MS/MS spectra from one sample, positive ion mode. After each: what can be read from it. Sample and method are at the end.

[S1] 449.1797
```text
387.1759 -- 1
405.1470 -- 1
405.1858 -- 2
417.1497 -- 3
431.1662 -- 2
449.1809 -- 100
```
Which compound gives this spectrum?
Ion formula probably C23H29O9+. This scan alone may not settle the call. Retention time: 6.1 min.

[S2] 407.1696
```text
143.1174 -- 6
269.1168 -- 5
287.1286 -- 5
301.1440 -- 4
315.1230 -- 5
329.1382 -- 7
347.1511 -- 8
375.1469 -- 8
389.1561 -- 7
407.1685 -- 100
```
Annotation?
Likely formula C21H26O8 ([M+H]+, ion C21H27O8+). Retention time: 6.1 min.

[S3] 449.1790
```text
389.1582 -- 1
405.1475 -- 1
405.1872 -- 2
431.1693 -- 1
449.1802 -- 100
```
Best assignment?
Ion formula probably C23H29O9+. This scan alone may not settle the call. Retention time: 6.1 min.

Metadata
Source given for the study: environmental samples
Instrument: LTQ Orbitrap Elite
Study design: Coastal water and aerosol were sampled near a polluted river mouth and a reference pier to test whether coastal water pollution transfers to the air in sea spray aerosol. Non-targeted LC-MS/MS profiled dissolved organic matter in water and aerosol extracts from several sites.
This injection: extract: PPL solid-phase extraction; method: LC-MS/MS positive mode, LTQ Orbitrap Elite; material: seawater or river water; latitude and longitude as deposited: 32.87 N, 117.26 W; setting: pier ocean water
Dataset: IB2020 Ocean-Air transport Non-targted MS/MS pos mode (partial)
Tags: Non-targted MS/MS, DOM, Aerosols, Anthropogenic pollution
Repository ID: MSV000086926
